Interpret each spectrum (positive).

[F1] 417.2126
102.054 : 6 C4H8NO2+; 110.069 : 9 C5H8N3+; 116.073 : 20; 120.075 : 26 C3H10N3O2+; 127.086 : 95 C6H11N2O+; 128.081 : 5 C5H10N3O+; 141.118 : 5; 155.080 : 100 C7H11N2O2+; 156.081 : 14; 217.132 : 9 C13H17N2O+; 227.077 : 6 C8H11N4O4+; 231.113 : 5 C13H15N2O2+; 245.132 : 6 C19H17+; 263.142 : 9 C19H19O+; 274.155 : 14 C15H20N3O2+; 284.127 : 7 C17H18NO3+; 302.156 : 11; 336.185 : 6
ID: Tentative composition C21H29N4O5+. RT = 3.5 min.
Possible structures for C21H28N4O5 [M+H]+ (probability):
  NC(Cc1ccccc1)C(=O)N1CCCC1C(=O)NCC(=O)N1CCCC1C(=O)O: 6%
  NCC(=O)N1CCCC1C(=O)NC(Cc1ccccc1)C(=O)N1CCCC1C(=O)O (in silico): 5%
  CC=C(NC(=O)C(C)N)C(=O)NC(Cc1ccccc1)C(=O)N1CCCC1C(=O)O (in silico): 5%
  other: 84%

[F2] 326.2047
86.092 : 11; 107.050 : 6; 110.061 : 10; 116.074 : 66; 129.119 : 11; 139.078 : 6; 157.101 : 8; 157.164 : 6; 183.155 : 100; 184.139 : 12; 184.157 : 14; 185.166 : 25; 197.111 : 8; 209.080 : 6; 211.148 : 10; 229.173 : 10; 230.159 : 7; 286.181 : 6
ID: Tentative composition C16H28N3O4+. This scan alone may not settle the call. Some main peaks are unassigned, so the spectrum may be mixed. RT = 2.4 min

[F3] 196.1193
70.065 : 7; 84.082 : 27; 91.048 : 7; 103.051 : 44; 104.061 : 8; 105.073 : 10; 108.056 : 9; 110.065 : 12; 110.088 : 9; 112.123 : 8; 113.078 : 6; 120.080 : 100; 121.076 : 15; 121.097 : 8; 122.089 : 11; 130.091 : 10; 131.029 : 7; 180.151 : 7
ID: Small ions: 120.080 C8H10N+. Possible markers: 120.080 (phenylalanine immonium). No confident formula. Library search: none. RT = 1.2 min

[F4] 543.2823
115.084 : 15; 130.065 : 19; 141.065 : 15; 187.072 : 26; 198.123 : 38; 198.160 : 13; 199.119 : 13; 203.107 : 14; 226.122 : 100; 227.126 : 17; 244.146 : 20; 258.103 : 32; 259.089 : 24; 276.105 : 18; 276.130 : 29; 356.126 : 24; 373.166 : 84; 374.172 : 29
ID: Small ions: 130.065 C9H8N+. Possible markers: 130.065 (indole methylene). No confident formula. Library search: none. RT = 2.4 min

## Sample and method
Source: Staphylococcus aureus
Acquired on: impact
Medium: RPMI + 10% LB
Method: positive polarity, MS2
Time: 4.00 h
Strain: D712
Dataset: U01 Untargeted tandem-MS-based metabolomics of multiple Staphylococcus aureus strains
